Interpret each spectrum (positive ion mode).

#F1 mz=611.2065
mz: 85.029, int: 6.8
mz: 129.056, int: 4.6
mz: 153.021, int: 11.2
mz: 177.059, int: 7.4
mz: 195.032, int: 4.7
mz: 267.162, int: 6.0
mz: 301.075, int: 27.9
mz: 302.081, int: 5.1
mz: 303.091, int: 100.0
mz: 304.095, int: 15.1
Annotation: [M+H]+ of C28H34O15; a weak lead is Hesperidin, COc1ccc(C2CC(=O)c3c(O)cc(OC4OC(COC5OC(C)C(O)C(O)C5O)C(O)C(O)C4O)cc3O2)cc1O or something close to it. Observed at 214 s.
Candidates for C28H34O15 [M+H]+, with the chance of each: 51% Hesperidin, COc1ccc(C2CC(=O)c3c(O)cc(OC4OC(COC5OC(C)C(O)C(O)C5O)C(O)C(O)C4O)cc3O2)cc1O; 15% Neohesperidin, COc1ccc(C2CC(=O)c3c(O)cc(OC4OC(CO)C(O)C(O)C4OC4OC(C)C(O)C(O)C4O)cc3O2)cc1O; 34% other
Peaks: 301.075 = C16H13O6+; 267.162 = C15H23O4+; 195.032 = C9H7O5+; 153.021 = C7H5O4+; 129.056 = C6H9O3+; 85.029 = C4H5O2+

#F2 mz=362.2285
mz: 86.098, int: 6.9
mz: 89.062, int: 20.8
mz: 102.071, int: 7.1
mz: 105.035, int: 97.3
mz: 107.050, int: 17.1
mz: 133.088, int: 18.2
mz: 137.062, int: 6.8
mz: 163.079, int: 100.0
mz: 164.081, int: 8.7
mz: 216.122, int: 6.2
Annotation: Low-mass fragments fit 89.062 C4H9O2+, 86.098 C5H12N+. Commonly read as 89.062 (polyethylene glycol unit), though other structures fit. No formula scored well. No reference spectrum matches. Observed at 216 s.

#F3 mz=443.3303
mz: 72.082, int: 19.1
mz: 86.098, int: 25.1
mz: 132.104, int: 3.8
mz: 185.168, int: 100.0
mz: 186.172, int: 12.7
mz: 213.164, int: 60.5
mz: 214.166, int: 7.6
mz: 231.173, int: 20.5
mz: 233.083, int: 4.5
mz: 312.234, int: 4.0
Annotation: Low-mass fragments fit 86.098 C5H12N+, 72.082 C4H10N+. Commonly read as 86.098 (leucine or isoleucine immonium), though other structures fit. Formula candidates: C24H47N2O3S+ 0.17. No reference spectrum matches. Observed at 217 s.

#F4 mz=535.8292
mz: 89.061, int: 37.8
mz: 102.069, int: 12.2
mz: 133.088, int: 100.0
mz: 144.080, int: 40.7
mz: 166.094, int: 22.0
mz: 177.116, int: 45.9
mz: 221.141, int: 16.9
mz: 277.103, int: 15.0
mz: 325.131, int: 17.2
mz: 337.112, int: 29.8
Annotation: Low-mass fragments fit 89.061 C4H9O2+. Commonly read as 89.061 (polyethylene glycol unit), though other structures fit. No formula scored well. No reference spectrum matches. Observed at 237 s.

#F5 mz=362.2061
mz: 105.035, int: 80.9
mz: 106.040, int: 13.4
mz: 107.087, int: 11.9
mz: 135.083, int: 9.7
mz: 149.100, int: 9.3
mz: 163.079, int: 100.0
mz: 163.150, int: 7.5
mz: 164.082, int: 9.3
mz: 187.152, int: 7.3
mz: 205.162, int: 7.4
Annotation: Low-mass fragments fit 163.150 C12H19+, 107.087 C8H11+. No formula scored well. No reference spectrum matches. Observed at 240 s.

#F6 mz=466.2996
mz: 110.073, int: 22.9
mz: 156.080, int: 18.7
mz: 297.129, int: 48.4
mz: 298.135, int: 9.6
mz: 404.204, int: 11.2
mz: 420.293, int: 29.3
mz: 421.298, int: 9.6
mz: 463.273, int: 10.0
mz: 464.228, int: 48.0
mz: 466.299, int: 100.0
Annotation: Losses from the precursor: CH2O2 to 420.293. No formula scored well. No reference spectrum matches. Observed at 252 s.

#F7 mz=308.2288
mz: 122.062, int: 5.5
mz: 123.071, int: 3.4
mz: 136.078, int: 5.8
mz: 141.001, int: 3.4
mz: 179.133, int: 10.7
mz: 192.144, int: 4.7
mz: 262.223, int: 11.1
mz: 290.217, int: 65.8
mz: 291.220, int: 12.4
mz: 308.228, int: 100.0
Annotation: Losses from the precursor: CH2O2 to 262.223. No formula scored well. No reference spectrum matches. Observed at 254 s.

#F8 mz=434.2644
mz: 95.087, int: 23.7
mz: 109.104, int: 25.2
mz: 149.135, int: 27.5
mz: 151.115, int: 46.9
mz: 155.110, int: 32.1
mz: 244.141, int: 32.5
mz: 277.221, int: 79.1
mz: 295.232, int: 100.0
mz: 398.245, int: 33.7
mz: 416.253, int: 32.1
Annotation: Losses from the precursor: H2O to 416.253, 2 H2O to 398.245. Low-mass fragments fit 151.115 C10H15O+, 149.135 C11H17+, 95.087 C7H11+. No formula scored well. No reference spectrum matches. Observed at 275 s.

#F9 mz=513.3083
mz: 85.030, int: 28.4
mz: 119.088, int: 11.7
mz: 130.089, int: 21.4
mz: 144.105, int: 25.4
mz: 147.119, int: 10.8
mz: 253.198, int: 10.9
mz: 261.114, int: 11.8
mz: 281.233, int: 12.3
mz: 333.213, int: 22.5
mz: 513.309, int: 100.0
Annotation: Low-mass fragments fit 85.030 C4H5O2+. No formula scored well. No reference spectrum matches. Observed at 279 s.

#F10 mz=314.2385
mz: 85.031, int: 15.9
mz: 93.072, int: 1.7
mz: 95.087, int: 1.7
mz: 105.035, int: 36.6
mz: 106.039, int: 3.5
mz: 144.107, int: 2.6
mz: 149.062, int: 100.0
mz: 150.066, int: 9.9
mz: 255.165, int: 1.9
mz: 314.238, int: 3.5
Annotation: Likely formula C18H32O4 ([M+H]+, ion C18H33O4+). What was isolated is the M+1 isotope of that ion. Observed at 280 s.

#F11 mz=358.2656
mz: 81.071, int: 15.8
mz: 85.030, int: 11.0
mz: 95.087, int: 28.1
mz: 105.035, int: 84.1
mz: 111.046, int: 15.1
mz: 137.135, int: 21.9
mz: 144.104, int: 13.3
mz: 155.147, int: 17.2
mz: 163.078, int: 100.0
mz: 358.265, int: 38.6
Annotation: Low-mass fragments fit 137.135 C10H17+, 95.087 C7H11+, 85.030 C4H5O2+. No formula scored well. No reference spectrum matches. Observed at 280 s.

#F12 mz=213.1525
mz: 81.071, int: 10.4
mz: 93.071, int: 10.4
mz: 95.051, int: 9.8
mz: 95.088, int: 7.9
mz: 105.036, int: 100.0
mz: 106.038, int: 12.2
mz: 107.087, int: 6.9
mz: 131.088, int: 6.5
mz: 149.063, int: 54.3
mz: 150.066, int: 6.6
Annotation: Low-mass fragments fit 107.087 C8H11+, 95.088 C7H11+, 95.051 C6H7O+, 93.071 C7H9+. No formula scored well. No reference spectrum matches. Observed at 281 s.

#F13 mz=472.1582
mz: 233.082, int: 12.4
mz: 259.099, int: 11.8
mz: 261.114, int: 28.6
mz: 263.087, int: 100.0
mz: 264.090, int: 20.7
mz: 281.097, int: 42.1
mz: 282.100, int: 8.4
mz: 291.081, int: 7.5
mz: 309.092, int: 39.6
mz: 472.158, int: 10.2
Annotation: Formula candidates: C19H26N3O11+ 0.21. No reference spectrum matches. Observed at 286 s.

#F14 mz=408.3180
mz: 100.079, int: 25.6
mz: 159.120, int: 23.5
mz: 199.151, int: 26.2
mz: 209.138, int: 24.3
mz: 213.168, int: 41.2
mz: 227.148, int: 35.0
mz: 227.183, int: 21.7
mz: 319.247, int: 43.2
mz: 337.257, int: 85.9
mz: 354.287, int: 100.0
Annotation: Losses from the precursor: 3 H2O to 354.287. No formula scored well. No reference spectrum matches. Observed at 288 s.

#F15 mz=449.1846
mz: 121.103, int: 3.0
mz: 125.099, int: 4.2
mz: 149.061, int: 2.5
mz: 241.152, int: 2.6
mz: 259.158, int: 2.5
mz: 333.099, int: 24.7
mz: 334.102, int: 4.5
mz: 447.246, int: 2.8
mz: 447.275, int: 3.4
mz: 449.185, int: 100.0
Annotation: Low-mass fragments fit 125.099 C8H13O+, 121.103 C9H13+. No formula scored well. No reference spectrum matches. Observed at 304 s.

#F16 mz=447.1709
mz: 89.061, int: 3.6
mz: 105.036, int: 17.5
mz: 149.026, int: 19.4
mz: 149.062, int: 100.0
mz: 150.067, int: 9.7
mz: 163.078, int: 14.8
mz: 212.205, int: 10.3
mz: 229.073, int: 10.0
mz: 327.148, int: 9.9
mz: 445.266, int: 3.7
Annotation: Tentative composition C23H27O9+. This ion alone may not settle the call. Observed at 309 s.
Peaks: 327.148 = C16H23O7+; 229.073 = C10H13O6+; 163.078 = C10H11O2+; 149.062 = C9H9O2+; 149.026 = C8H5O3+; 105.036 = C7H5O+

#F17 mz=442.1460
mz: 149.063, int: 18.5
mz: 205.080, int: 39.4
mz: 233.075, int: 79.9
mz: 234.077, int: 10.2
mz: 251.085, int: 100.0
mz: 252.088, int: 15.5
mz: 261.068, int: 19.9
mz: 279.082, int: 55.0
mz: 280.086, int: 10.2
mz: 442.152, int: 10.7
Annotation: Formula candidates: C22H24N3O5S+ 0.28. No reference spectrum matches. Observed at 313 s.

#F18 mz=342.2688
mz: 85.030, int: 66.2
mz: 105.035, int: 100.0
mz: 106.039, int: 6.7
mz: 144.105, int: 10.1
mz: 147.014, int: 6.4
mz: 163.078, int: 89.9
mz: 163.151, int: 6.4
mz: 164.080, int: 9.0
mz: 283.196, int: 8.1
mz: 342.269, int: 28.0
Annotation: Low-mass fragments fit 163.151 C12H19+, 144.105 C7H14NO2+, 85.030 C4H5O2+. No formula scored well. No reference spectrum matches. Observed at 320 s.

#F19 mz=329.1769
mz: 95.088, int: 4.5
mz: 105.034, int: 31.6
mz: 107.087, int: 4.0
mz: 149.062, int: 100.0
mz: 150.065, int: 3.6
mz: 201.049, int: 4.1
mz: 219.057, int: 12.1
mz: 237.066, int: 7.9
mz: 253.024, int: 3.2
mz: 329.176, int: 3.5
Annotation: Tentative composition C20H25O4+. Observed at 324 s.
Peaks: 329.176 = precursor; 149.062 = C9H9O2+; 107.087 = C8H11+; 105.034 = C7H5O+; 95.088 = C7H11+

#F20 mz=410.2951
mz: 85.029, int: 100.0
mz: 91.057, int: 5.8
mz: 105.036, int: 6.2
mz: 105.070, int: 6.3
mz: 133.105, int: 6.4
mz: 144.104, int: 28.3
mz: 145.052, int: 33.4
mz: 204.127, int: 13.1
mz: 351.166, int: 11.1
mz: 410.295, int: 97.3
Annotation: Tentatively the lipid CAR 16:3;O (C23H39NO5, [M+H]+). Observed at 329 s.
Peaks: 410.295 = precursor; 145.052 = C6H9O4+; 144.104 = C7H14NO2+; 105.070 = C8H9+; 105.036 = C7H5O+; 85.029 = C4H5O2+

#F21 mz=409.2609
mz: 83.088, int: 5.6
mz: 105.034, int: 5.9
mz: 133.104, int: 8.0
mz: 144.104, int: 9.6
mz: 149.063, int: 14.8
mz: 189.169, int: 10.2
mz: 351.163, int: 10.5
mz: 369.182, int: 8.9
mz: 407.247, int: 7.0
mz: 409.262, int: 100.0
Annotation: Tentative composition C23H37O6+. This scan alone may not settle the call. Observed at 332 s.

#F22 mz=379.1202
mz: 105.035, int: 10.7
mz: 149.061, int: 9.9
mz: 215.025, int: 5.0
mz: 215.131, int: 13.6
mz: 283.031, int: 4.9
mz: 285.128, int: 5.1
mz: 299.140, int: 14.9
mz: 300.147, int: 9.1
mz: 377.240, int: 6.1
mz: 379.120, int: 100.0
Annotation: Tentative composition C20H20NaO6+. This scan alone may not settle the call. Observed at 335 s.

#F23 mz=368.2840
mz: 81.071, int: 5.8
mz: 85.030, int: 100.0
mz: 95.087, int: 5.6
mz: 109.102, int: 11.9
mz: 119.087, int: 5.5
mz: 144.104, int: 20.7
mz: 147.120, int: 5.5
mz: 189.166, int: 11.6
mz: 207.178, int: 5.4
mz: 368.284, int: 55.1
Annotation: Ion formula C21H38NO4+; adduct and structure open. This scan alone may not settle the call. Observed at 338 s.
Peaks: 368.284 = precursor; 207.178 = C14H23O+; 189.166 = C14H21+; 147.120 = C11H15+; 144.104 = C7H14NO2+; 119.087 = C9H11+; 109.102 = C8H13+; 95.087 = C7H11+; 85.030 = C4H5O2+; 81.071 = C6H9+

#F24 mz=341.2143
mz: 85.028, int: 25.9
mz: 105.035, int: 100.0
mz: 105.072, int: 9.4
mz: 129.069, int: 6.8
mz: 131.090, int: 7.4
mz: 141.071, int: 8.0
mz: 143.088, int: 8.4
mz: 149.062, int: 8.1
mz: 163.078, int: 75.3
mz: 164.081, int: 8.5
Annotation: Formula candidates: C19H33O3S+ 0.70; C22H29O3+ 0.16. If C19H33O3S+: fragment formulas: 149.062 C9H9O2+, 141.071 C11H9+, 131.090 C7H15S+, 129.069 C10H9+, 105.072 C8H9+, 105.035 C7H5O+, 85.028 C4H5O2+. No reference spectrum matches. Observed at 345 s.

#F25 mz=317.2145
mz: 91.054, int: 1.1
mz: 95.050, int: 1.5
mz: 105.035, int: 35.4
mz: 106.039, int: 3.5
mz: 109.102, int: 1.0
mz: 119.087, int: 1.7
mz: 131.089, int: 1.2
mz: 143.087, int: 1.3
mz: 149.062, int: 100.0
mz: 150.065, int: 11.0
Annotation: Formula candidates: C17H33O3S+ 0.37. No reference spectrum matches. Observed at 345 s.

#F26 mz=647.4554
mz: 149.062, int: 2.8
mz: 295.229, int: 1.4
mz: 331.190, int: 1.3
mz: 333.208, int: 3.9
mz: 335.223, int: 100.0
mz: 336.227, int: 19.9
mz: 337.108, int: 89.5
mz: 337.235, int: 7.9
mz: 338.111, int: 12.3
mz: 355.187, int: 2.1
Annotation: Tentative composition C36H64NaO8+. This scan alone may not settle the call. Observed at 354 s.

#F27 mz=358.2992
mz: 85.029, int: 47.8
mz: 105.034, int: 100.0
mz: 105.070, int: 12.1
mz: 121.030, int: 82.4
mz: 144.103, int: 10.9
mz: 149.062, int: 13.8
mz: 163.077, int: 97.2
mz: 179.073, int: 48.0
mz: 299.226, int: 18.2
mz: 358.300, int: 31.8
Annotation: Ion formula C20H40NO4+; adduct and structure open. This scan alone may not settle the call. Observed at 355 s.
Peaks: 358.300 = precursor; 299.226 = C17H31O4+ (loss of C3H9N); 163.077 = C10H11O2+; 149.062 = C9H9O2+; 144.103 = C7H14NO2+; 121.030 = C7H5O2+; 105.070 = C8H9+; 105.034 = C7H5O+; 85.029 = C4H5O2+

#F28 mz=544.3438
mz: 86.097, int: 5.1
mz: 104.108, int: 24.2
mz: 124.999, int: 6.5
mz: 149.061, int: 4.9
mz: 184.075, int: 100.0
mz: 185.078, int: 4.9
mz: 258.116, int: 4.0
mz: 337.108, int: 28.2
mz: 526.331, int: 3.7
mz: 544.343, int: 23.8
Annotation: Probably LPC 20:4, C28H50NO7P, as [M+H]+. Observed at 381 s.
Peaks: 544.343 = precursor; 258.116 = C15H16NO3+; 149.061 = C9H9O2+; 124.999 = C2H6O4P+; 104.108 = C5H14NO+; 86.097 = C5H12N+

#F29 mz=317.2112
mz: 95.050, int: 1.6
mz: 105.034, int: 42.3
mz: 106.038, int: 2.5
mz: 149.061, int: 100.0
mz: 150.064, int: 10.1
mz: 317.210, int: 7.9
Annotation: Tentative composition C18H30NaO3+. This ion alone may not settle the call. Observed at 402 s.
Peaks: 317.210 = precursor; 149.061 = C9H9O2+; 105.034 = C7H5O+

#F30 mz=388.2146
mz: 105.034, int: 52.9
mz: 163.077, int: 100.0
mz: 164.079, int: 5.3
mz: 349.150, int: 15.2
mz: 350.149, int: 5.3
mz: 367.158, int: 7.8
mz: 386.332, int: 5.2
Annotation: Tentative composition C22H30NO5+. Observed at 405 s.
Peaks: 163.077 = C10H11O2+; 105.034 = C7H5O+

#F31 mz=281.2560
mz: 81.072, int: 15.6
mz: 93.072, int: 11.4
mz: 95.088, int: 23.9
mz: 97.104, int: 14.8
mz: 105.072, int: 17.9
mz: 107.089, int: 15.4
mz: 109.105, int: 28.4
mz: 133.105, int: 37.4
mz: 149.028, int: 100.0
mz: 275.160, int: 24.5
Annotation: Low-mass fragments fit 81.072 C6H9+. No formula scored well. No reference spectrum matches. Observed at 415 s.

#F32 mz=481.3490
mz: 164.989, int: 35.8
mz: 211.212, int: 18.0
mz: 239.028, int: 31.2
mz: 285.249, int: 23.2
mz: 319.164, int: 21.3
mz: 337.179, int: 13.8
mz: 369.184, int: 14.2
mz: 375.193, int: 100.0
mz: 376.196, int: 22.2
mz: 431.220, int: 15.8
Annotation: No formula scored well. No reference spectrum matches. Observed at 428 s.

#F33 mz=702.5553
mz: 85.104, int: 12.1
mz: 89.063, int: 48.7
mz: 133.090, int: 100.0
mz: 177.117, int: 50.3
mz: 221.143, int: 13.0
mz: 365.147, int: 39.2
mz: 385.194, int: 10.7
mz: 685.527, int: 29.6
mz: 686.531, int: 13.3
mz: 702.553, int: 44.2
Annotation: Losses from the precursor: NH3 to 685.527. No formula scored well. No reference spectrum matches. Observed at 434 s.

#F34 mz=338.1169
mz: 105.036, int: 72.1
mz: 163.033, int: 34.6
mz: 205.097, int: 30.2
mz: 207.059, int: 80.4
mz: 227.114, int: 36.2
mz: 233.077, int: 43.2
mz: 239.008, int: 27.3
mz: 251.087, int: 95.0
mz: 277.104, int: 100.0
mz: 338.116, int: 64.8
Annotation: Formula candidates: C15H20N3O4S+ 0.43. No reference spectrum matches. Observed at 435 s.

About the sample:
Species: Homo sapiens
Acquired on: maXis
Preparation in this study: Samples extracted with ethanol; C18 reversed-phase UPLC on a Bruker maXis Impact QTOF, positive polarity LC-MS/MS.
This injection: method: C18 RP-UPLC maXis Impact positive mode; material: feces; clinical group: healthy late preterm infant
